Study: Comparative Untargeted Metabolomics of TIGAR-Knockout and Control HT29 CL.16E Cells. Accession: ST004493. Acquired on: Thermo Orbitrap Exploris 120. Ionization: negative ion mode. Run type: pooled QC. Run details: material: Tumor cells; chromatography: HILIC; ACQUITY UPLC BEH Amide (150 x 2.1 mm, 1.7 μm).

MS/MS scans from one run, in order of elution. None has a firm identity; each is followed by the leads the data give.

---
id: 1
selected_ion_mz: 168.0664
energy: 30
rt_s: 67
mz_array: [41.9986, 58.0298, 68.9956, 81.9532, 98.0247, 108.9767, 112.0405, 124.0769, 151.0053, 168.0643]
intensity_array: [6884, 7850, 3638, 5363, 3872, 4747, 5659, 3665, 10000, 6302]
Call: Ion formula probably C8H10NO3-. This scan alone may not settle the call. The spectrum may be mixed.

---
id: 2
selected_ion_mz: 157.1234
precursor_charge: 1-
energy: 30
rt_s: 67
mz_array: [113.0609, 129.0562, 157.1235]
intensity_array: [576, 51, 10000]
annotation: ["C6H9O2- (loss of C3H8)", null, "C9H17O2- precursor"]
Call: Ion formula probably C9H17O2-. Estimated probability 0.78.

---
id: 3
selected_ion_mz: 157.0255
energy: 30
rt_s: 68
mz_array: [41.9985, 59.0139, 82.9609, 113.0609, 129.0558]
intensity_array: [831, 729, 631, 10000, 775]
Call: Ion formula probably C5H5N2O4-.

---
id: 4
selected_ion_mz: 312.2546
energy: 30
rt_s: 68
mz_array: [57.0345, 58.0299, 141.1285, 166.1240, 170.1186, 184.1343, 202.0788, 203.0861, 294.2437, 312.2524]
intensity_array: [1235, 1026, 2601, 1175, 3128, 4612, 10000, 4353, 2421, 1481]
annotation: ["C3H5O-", "C2H4NO-", "C9H17O- (loss of C9H17NO2)", "C10H16NO- (loss of C8H18O2)", "C9H16NO2- (loss of C9H18O)", "C10H18NO2- (loss of C8H16O)", null, null, "C18H32NO2- (loss of H2O)", "C18H34NO3- precursor"]
Call: Ion formula probably C18H34NO3-. Estimated probability 0.64.

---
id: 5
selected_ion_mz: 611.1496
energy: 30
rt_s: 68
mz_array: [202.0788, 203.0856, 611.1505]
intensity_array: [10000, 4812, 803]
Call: Formula candidates: C33H27N2O8S-, score 0.17.

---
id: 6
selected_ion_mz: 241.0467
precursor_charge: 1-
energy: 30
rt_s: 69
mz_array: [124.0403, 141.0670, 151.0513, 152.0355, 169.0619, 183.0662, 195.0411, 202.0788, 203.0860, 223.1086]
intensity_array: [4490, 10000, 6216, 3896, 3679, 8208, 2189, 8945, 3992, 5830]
annotation: ["C6H6NO2- (loss of C3H3NO4)", "C6H9N2O2- (loss of C3O4)", "C7H7N2O2- (loss of C2H2O4)", "C7H6NO3- (loss of C2H3NO3)", "C7H9N2O3- (loss of C2O3)", null, "C8H7N2O4- (loss of CH2O2)", null, null, null]
Call: The ion is C9H9N2O6-. This scan alone may not settle the call. Estimated probability 0.96. The spectrum may be mixed.

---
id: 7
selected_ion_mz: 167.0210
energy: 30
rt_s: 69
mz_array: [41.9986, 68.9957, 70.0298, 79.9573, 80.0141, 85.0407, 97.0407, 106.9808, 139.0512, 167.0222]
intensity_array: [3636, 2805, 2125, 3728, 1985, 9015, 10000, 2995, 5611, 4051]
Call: Ion formula probably C5H3N4O3-. The call may need more than this one scan.

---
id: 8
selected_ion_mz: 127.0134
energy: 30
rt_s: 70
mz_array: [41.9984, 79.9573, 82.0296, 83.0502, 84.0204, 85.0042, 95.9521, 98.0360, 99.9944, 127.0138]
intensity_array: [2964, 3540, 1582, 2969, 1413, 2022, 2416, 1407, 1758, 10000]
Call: No annotation.

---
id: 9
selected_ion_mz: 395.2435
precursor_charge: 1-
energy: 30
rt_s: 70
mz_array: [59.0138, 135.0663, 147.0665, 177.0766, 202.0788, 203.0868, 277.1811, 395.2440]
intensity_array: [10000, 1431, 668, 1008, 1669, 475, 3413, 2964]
annotation: ["C2H3O2- acetate or sugar cross-ring ion", "C5H11O4- (*OCC(CO)(CO)CO)", "C6H11O4-", "C7H13O5- (*CC(=O)OCC(CO)(CO)CO)", null, null, "C17H25O3- (*OC(=O)CCc1cc(C(C)(C)C)c(O)c(C(C)(C)C)c1)", "C22H35O6- precursor"]
Call: [M-H]- of C22H36O6, probably CC(C)(C)c1cc(CCC(=O)OCC(CO)(CO)CO)cc(C(C)(C)C)c1O. Estimated probability 0.73.
Candidates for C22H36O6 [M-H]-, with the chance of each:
  CC(C)(C)c1cc(CCC(=O)OCC(CO)(CO)CO)cc(C(C)(C)C)c1O (73%)
  CCCCc1cc(CCC(=O)OCC(CO)(CO)CO)cc(CCCC)c1O (3%)
  none of these (24%)

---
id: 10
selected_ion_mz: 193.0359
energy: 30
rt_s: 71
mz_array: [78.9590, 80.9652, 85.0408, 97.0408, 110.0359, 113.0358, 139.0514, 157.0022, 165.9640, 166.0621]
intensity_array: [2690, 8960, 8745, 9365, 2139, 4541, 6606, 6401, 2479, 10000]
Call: Low-mass fragments fit 113.0358 C4H5N2O2-, 110.0359 C4H4N3O-, 97.0408 C4H5N2O-, 85.0408 C3H5N2O-.

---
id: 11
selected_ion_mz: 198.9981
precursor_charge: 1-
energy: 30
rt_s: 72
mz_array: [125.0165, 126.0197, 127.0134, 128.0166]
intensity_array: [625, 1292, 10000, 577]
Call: The ion is C9H6ClO3-. The selected precursor is its M+2 isotope peak.

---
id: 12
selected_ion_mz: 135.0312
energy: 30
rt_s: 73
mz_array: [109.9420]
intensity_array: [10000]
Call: Ion formula probably C5H3N4O-. Much of the strong signal is not assigned to this ion.

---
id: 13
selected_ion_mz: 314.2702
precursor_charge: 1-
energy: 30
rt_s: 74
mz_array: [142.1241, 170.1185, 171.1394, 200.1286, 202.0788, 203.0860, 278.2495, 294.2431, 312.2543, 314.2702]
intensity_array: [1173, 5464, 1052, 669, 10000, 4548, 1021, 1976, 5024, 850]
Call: Ion formula probably C18H36NO3-. Another ion of the same compound would help confirm this.

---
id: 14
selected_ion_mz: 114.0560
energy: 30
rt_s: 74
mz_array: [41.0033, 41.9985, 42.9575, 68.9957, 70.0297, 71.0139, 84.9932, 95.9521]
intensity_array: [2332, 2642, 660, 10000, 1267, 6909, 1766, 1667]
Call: The ion is C5H8NO2-.

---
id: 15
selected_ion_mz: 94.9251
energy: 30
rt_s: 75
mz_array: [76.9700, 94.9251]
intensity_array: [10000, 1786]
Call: Likely inorganic or metal-containing ion. This scan alone may not settle the call. Estimated probability 0.78. The spectrum may be mixed.

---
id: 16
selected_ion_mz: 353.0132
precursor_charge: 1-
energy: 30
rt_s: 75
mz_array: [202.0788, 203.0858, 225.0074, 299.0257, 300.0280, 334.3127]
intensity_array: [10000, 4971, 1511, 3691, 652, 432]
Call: Probably not a sample metabolite as such: copper adduct ion, CuC12H18O6S-. Estimated probability 0.63.

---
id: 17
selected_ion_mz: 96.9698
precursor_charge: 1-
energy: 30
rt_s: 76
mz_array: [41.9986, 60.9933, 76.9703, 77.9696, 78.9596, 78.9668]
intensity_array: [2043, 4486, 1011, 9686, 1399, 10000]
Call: Likely inorganic or metal-containing ion. Estimated probability 0.80.

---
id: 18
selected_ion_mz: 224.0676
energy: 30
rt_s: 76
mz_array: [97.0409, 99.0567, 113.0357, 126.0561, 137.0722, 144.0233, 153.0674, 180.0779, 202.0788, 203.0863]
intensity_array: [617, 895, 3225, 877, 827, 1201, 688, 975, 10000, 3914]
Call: Ion formula probably C9H10N3O4-. Much of the strong signal is not assigned to this ion.

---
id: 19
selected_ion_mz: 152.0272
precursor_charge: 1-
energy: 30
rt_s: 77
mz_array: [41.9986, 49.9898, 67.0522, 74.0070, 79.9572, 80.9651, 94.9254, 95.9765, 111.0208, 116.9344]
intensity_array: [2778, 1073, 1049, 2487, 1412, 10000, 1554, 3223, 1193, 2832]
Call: Likely inorganic or metal-containing ion. This scan alone may not settle the call. Estimated probability 0.78. The spectrum may be mixed.

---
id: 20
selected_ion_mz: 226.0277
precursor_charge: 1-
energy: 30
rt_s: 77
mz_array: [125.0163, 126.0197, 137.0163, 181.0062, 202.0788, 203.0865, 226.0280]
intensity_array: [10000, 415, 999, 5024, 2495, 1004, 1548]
annotation: ["C7H6Cl- (loss of C3H3NO3)", null, "C8H6Cl- (loss of C2H3NO3)", "C9H6ClO2- (loss of CH3NO)", null, null, "C10H9ClNO3- precursor"]
Call: Likely formula C10H10ClNO3 ([M-H]-, ion C10H9ClNO3-). Estimated probability 0.88.

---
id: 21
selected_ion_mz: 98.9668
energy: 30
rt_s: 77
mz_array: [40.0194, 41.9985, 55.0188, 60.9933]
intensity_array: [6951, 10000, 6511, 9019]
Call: Ion formula probably CH2ClO3-. The selected precursor is its M+2 isotope peak.

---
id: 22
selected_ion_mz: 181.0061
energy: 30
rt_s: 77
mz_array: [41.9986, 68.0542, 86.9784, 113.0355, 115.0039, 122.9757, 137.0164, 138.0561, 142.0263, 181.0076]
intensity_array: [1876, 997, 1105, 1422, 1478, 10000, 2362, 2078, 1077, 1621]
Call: Ion formula probably C9H6ClO2-. Much of the strong signal is not assigned to this ion.

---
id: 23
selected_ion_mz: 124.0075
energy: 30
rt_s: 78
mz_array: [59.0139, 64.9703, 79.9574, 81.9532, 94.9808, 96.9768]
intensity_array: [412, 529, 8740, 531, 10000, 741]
annotation: ["C2H3O2- (loss of H3NOS)", "HO2S- (loss of C2H5NO)", null, null, "CH3O3S- (loss of CH3N)", null]
Call: [M-H]- of C2H7NO3S; best candidate, uncertain: Taurine, NCCS(=O)(=O)O. Class: Organic sulfonic acids and derivatives. Estimated probability 0.55.
Candidates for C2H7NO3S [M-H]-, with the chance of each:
  Taurine, NCCS(=O)(=O)O (55%)
  none of these (45%)

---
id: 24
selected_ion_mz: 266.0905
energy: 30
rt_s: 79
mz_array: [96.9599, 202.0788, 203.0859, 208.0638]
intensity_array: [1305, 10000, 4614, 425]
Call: Ion formula probably C10H12N5O4-. Much of the strong signal is not assigned to this ion.

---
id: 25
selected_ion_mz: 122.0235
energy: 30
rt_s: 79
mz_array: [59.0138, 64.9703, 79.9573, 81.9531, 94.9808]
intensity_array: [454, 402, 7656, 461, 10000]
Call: Likely inorganic or metal-containing ion. Estimated probability 0.80. The spectrum may be mixed.

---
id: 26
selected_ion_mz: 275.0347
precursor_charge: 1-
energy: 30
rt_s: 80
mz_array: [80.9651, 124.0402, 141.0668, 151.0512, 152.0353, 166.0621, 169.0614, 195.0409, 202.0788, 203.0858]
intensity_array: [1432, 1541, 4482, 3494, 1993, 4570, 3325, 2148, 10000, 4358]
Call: Low-mass fragments fit 169.0614 C7H9N2O3-, 141.0668 C6H9N2O2-, 124.0402 C6H6NO2-.

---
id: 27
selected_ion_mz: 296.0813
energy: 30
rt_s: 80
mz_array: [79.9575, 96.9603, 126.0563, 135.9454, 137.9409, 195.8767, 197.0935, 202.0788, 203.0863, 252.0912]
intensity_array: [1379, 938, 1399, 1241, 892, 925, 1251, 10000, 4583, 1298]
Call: Mass differences fit CO2 to 252.0912. Low-mass fragments fit 126.0563 C6H8NO2-.

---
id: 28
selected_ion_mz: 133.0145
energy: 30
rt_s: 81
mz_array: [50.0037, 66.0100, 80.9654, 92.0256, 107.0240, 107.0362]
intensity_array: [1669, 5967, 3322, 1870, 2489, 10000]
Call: Ion formula probably C5HN4O-.

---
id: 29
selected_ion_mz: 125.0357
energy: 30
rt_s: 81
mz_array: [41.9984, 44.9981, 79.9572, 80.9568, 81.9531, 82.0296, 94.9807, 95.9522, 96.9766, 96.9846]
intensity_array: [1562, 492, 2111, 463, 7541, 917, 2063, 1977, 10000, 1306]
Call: Ion formula probably C5H5N2O2-. The spectrum may be mixed.

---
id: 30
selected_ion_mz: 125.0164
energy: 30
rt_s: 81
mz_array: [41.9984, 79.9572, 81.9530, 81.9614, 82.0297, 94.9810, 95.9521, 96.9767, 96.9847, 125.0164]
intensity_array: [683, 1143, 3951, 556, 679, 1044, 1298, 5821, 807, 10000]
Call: Likely inorganic or metal-containing ion. Estimated probability 0.80.

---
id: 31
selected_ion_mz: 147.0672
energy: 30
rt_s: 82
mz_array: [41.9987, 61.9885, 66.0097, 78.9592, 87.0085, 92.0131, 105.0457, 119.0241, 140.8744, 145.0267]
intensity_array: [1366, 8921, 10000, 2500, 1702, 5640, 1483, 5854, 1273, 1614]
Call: Low-mass fragments fit 105.0457 C6H5N2-, 87.0085 C3H3O3-.

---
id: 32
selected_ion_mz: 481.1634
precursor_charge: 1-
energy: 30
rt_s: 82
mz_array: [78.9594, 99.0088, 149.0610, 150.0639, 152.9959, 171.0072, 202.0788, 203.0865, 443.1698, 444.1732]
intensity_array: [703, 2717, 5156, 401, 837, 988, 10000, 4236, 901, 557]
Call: Formula candidates: C24H30ClO8-, score 0.49. Low-mass fragments fit 99.0088 C4H3O3-.

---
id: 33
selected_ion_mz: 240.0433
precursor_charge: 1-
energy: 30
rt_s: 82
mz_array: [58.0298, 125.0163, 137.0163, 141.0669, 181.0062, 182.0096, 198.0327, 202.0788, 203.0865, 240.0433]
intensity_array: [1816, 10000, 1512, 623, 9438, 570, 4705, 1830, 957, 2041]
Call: Mass differences fit C2H2O to 198.0327. Low-mass fragments fit 141.0669 C6H9N2O2-, 58.0298 C2H4NO-.

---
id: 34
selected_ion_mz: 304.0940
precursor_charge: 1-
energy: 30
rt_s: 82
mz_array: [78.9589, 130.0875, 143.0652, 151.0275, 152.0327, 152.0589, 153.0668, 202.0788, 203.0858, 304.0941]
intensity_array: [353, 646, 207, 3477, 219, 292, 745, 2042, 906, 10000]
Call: Low-mass fragments fit 153.0668 C7H9N2O2-, 130.0875 C6H12NO2-.
